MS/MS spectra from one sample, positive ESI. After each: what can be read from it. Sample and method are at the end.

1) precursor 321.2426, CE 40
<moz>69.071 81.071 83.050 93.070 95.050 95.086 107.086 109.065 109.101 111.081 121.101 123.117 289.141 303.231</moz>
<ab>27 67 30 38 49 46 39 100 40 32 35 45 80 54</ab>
C20H33O3+; most likely C20H32O3 as [M+H]+. No structure assigned. Estimated probability 0.83. The spectrum may be mixed. Retention 345 s.
Peak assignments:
69.071 = C5H9+
81.071 = C6H9+
83.050 = C5H7O+
93.070 = C7H9+
95.050 = C6H7O+
95.086 = C7H11+
107.086 = C8H11+
109.065 = C7H9O+
109.101 = C8H13+
111.081 = C7H11O+
121.101 = C9H13+
123.117 = C9H15+

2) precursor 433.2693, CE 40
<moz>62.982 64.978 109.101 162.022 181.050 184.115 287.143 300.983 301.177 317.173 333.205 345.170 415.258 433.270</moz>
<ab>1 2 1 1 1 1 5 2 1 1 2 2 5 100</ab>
By mass alone: 109.101 C8H13+. Formula: undetermined. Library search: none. The spectrum may be mixed. Retention 348 s.

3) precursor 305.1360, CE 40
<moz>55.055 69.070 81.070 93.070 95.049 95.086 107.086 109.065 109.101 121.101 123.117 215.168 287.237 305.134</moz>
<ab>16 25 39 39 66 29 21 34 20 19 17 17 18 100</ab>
C15H22NaO5+; most likely C15H22O5 as [M+Na]+. No structure assigned. Estimated probability 0.74. The spectrum may be mixed. Retention 349 s.
Peak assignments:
55.055 = C4H7+
69.070 = C5H9+
81.070 = C6H9+
93.070 = C7H9+
95.049 = C6H7O+
95.086 = C7H11+
107.086 = C8H11+
109.065 = C7H9O+
109.101 = C8H13+
121.101 = C9H13+
123.117 = C9H15+
305.134 = precursor

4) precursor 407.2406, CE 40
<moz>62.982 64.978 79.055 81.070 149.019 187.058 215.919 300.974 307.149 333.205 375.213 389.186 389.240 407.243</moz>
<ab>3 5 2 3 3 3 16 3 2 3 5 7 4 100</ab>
Best ion formula, uncertain: C21H36NaO6+. Another ion of the same compound would help confirm this. The spectrum may be mixed. Retention 348 s.

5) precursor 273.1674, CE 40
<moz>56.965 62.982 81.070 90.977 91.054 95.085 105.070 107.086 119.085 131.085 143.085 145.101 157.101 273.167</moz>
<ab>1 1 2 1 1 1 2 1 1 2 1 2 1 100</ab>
Best ion formula, uncertain: C18H23O2+. The selected precursor is its M+2 isotope peak. Estimated probability 0.63. The spectrum may be mixed. Retention 345 s.

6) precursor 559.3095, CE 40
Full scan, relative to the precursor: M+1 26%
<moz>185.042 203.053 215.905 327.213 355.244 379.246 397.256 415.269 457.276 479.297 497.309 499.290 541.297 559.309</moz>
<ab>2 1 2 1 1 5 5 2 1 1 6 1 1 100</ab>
Best ion formula, uncertain: C26H48NaO11+. Estimated probability 0.51. Retention 345 s.
Peak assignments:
185.042 = C6H10NaO5+
203.053 = C6H12NaO6+
379.246 = C20H36NaO5+
397.256 = C20H38NaO6+
479.297 = C25H44NaO7+ (CH4O4 lost)
497.309 = C25H46NaO8+ (CH2O3 lost)
499.290 = C24H44NaO9+ (C2H4O2 lost)
559.309 = precursor

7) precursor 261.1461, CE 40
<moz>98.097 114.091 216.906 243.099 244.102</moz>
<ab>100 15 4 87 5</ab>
Best ion formula, uncertain: C14H22NaO3+. Another ion of the same compound would help confirm this. The spectrum may be mixed. Retention 348 s.

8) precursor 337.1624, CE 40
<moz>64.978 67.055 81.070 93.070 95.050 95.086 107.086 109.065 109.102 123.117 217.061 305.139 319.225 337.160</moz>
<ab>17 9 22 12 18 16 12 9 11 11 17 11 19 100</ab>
By mass alone: 123.117 C9H15+, 109.102 C8H13+, 109.065 C7H9O+, 107.086 C8H11+, 95.086 C7H11+, 95.050 C6H7O+, 93.070 C7H9+, 81.070 C6H9+. Formula: undetermined. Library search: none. The spectrum may be mixed. Retention 350 s.

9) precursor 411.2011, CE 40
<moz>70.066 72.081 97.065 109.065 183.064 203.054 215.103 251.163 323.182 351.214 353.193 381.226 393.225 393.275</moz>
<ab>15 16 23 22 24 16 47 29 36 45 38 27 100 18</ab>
By mass alone: 109.065 C7H9O+, 97.065 C6H9O+, 72.081 C4H10N+, 70.066 C4H8N+. Commonly read as 70.066 (proline immonium), though other structures fit. Formula: undetermined. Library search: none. The spectrum may be mixed. Retention 347 s.

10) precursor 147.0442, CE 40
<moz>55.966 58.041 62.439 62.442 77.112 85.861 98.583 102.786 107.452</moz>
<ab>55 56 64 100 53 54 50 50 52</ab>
Best ion formula, uncertain: C9H7O2+. Some main peaks are unassigned, so the spectrum may be mixed. The spectrum may be mixed. Retention 345 s.

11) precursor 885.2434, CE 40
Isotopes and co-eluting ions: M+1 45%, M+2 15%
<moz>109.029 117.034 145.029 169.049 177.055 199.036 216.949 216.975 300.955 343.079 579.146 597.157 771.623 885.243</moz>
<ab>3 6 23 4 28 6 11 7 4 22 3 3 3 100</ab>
[M+Na]+ of C40H46O21; a weak lead is COc1cc(C=CC(=O)OCC2OC(COC(C)=O)(OC3OC(COC(C)=O)C(OC(C)=O)C(O)C3OC(C)=O)C(OC(=O)C=Cc3ccc(O)c(OC)c3)C2O)ccc1O or something close to it. Likely class: Carboxylic acids and derivatives. Estimated probability 0.51. Retention 349 s.
Peak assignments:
109.029 = C6H5O2+
117.034 = C8H5O+
145.029 = C9H5O2+
169.049 = C8H9O4+
177.055 = C10H9O3+
199.036 = C10H8NaO3+
343.079 = C16H16NaO7+
885.243 = precursor
Candidates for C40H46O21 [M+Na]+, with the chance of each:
COc1cc(C=CC(=O)OCC2OC(COC(C)=O)(OC3OC(COC(C)=O)C(OC(C)=O)C(O)C3OC(C)=O)C(OC(=O)C=Cc3ccc(O)c(OC)c3)C2O)ccc1O (0.51)
COc1cc(C=CC(=O)OCC2OC(COC(C)=O)(OC3OC(COC(C)=O)C(OC(C)=O)C(OC(C)=O)C3O)C(OC(=O)C=Cc3ccc(O)c(OC)c3)C2O)ccc1O (0.10)
COc1cc(C=CC(=O)OCC2OC(COC(C)=O)(OC3OC(COC(C)=O)C(O)C(OC(C)=O)C3OC(C)=O)C(OC(=O)C=Cc3ccc(O)c(OC)c3)C2O)ccc1O (0.08)
COc1cc(C=CC(=O)OCC2OC(CO)(OC3OC(COC(C)=O)C(OC(C)=O)C(OC(C)=O)C3OC(C)=O)C(OC(=O)C=Cc3ccc(O)c(OC)c3)C2O)ccc1O (0.05)
something else (0.26)

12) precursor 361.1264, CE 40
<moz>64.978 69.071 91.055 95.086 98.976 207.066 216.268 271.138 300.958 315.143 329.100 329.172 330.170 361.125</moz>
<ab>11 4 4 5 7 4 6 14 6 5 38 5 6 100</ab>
Neutral losses: CH4O to 329.100. By mass alone: 95.086 C7H11+, 91.055 C7H7+, 69.071 C5H9+. Formula: undetermined. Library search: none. The spectrum may be mixed. Retention 347 s.

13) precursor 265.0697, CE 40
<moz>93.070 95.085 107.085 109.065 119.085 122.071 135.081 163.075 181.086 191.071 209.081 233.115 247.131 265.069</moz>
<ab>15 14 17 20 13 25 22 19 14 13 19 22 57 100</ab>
Composition C12H10N4NaO2+; not identified further. Another ion of the same compound would help confirm this. The spectrum may be mixed. Retention 349 s.

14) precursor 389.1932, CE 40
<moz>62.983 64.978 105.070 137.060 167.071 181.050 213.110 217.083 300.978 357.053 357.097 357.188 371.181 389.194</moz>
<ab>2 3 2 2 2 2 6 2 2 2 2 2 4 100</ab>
By mass alone: 105.070 C8H9+. Formula: undetermined. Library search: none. The spectrum may be mixed. Retention 346 s.

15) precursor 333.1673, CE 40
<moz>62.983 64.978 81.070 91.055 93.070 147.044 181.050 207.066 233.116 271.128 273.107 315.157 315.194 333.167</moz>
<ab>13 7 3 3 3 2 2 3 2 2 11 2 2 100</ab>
By mass alone: 93.070 C7H9+, 91.055 C7H7+, 81.070 C6H9+. Commonly read as 91.055 (benzyl or tropylium), though other structures fit. Formula: undetermined. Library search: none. The spectrum may be mixed. Retention 346 s.

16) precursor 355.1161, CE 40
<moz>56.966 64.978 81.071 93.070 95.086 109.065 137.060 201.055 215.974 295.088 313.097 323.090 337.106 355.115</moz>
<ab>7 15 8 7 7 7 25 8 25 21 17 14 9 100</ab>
C18H20NaO6+; most likely C18H20O6 as [M+Na]+. No structure assigned. This scan alone may not settle the call. Estimated probability 0.77. The spectrum may be mixed. Retention 346 s.
Peak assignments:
81.071 = C6H9+
93.070 = C7H9+
95.086 = C7H11+
109.065 = C7H9O+
137.060 = C8H9O2+
201.055 = C12H9O3+
323.090 = C17H16NaO5+ (CH4O lost)
337.106 = C18H18NaO5+ (H2O lost)
355.115 = precursor

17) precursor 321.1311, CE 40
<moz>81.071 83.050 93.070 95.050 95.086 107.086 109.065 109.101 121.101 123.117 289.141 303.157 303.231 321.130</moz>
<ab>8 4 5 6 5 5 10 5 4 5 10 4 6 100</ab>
C15H22NaO6+; most likely C15H22O6 as [M+Na]+. No structure assigned. Estimated probability 0.77. The spectrum may be mixed. Retention 345 s.
Peak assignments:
81.071 = C6H9+
83.050 = C5H7O+
93.070 = C7H9+
95.050 = C6H7O+
95.086 = C7H11+
107.086 = C8H11+
109.065 = C7H9O+
109.101 = C8H13+
121.101 = C9H13+
123.117 = C9H15+
321.130 = precursor

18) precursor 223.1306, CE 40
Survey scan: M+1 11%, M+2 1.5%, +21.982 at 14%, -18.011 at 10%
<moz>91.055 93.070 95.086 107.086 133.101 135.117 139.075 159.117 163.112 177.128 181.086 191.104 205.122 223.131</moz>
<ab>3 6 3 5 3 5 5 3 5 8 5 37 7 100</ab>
C11H20NaO3+; most likely C11H20O3 as [M+Na]+. No structure assigned. Estimated probability 0.87. Retention 348 s.
Peak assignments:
91.055 = C7H7+
93.070 = C7H9+
95.086 = C7H11+
107.086 = C8H11+
133.101 = C10H13+ (CH7NaO3 lost)
135.117 = C10H15+ (CH5NaO3 lost)
139.075 = C8H11O2+ (C3H9NaO lost)
163.112 = C11H15O+ (H5NaO2 lost)
191.104 = C10H16NaO2+ (CH4O lost)
223.131 = precursor

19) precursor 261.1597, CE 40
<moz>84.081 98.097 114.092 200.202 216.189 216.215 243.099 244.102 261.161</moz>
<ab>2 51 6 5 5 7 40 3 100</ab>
By mass alone: 114.092 C6H12NO+, 98.097 C6H12N+. Formula: undetermined. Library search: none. The spectrum may be mixed. Retention 348 s.

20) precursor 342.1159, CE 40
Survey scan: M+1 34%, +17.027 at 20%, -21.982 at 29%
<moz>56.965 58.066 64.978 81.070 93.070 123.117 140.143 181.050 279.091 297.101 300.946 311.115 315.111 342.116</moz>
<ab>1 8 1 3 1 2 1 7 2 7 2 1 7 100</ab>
C13H21NNaO8+; most likely C13H21NO8 as [M+Na]+. No structure assigned. Another ion of the same compound would help confirm this. Estimated probability 0.85. Retention 348 s.
Peak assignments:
58.066 = C3H8N+
81.070 = C6H9+
93.070 = C7H9+
123.117 = C9H15+
140.143 = C9H18N+
181.050 = C9H9O4+
342.116 = precursor

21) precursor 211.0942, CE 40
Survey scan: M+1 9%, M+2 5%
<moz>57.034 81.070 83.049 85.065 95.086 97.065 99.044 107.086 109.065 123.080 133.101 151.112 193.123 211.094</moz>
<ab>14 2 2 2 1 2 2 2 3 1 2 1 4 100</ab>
C9H16NaO4+; most likely C9H16O4 as [M+Na]+. No structure assigned. Estimated probability 0.77. Retention 348 s.
Peak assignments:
57.034 = C3H5O+
81.070 = C6H9+
83.049 = C5H7O+
85.065 = C5H9O+
95.086 = C7H11+
97.065 = C6H9O+
99.044 = C5H7O2+
107.086 = C8H11+
109.065 = C7H9O+
123.080 = C8H11O+ (CH5NaO3 lost)
211.094 = precursor

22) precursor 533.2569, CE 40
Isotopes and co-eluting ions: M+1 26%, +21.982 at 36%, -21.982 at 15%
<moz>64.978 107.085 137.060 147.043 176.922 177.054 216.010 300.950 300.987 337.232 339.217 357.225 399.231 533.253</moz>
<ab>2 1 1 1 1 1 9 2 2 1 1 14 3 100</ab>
Neutral losses: C6H8O6 to 357.225. By mass alone: 107.085 C8H11+. Tentative formulas, best first: C23H42N4O6PS+ (score 0.20, explains 72%). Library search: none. Retention 347 s.

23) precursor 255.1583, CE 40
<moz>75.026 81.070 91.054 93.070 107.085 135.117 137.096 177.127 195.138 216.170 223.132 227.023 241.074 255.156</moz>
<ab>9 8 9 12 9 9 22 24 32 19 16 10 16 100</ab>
Neutral losses: CH4O to 223.132, C2H4O2 to 195.138. By mass alone: 137.096 C9H13O+, 135.117 C10H15+, 107.085 C8H11+, 93.070 C7H9+, 91.054 C7H7+, 81.070 C6H9+. Commonly read as 91.054 (benzyl or tropylium), though other structures fit. Tentative formulas, best first: C14H23O4+ (score 0.34, explains 57%). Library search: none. The spectrum may be mixed. Retention 350 s.

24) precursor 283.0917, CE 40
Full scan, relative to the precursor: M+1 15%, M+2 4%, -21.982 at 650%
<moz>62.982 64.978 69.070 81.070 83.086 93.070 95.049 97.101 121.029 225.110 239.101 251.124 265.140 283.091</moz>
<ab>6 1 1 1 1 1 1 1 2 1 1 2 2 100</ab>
By mass alone: 97.101 C7H13+, 95.049 C6H7O+, 93.070 C7H9+, 83.086 C6H11+, 81.070 C6H9+, 69.070 C5H9+. Formula: undetermined. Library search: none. Retention 348 s.

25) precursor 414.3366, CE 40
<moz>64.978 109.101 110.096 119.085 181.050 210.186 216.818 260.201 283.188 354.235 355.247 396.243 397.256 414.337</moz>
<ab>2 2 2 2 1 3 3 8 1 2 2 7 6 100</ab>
Best ion formula, uncertain: C27H44NO2+. Estimated probability 0.86. The spectrum may be mixed. Retention 349 s.
Peak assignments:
109.101 = C8H13+
110.096 = C7H12N+
119.085 = C9H11+
210.186 = C13H24NO+
260.201 = C17H26NO+
414.337 = precursor

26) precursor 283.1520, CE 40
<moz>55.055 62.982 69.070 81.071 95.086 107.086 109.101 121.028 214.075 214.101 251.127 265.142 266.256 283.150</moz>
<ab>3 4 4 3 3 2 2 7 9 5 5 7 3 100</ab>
Neutral losses: H2O to 265.142, CH4O to 251.127. By mass alone: 109.101 C8H13+, 107.086 C8H11+, 95.086 C7H11+, 81.071 C6H9+, 69.070 C5H9+, 55.055 C4H7+. Formula: undetermined. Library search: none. The spectrum may be mixed. Retention 345 s.

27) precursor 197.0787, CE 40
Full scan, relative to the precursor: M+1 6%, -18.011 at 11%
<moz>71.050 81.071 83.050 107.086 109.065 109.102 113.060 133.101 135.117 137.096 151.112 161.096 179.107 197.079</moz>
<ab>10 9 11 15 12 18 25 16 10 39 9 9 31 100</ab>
Best ion formula, uncertain: C8H14NaO4+. Estimated probability 0.59. Retention 349 s.
Peak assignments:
71.050 = C4H7O+
81.071 = C6H9+
83.050 = C5H7O+
109.065 = C7H9O+ (CH5NaO3 lost)
113.060 = C6H9O2+ (C2H5NaO2 lost)
197.079 = precursor

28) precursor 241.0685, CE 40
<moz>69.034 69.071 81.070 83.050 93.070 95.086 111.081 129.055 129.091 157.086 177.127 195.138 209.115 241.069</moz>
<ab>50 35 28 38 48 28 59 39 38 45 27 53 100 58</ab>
C9H14NaO6+; most likely C9H14O6 as [M+Na]+. No structure assigned. This scan alone may not settle the call. Estimated probability 0.76. The spectrum may be mixed. Retention 345 s.
Peak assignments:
69.034 = C4H5O+
69.071 = C5H9+
81.070 = C6H9+
83.050 = C5H7O+
93.070 = C7H9+
95.086 = C7H11+
111.081 = C7H11O+
129.055 = C6H9O3+
129.091 = C7H13O2+
157.086 = C8H13O3+ (CHNaO3 lost)
241.069 = precursor

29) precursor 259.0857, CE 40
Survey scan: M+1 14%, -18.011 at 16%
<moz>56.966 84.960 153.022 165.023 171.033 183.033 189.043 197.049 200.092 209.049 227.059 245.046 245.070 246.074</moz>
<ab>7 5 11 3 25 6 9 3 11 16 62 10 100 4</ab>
Reads as metal adduct ion. Estimated probability 0.89. Retention 349 s.

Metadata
Organism: Triticum aestivum
MS platform: Thermo Q Exactive HF-X Orbitrap
Extract: 80% methanol
Strain: Zhengmai 7698
Method: positive polarity, C18
Material: grain
Run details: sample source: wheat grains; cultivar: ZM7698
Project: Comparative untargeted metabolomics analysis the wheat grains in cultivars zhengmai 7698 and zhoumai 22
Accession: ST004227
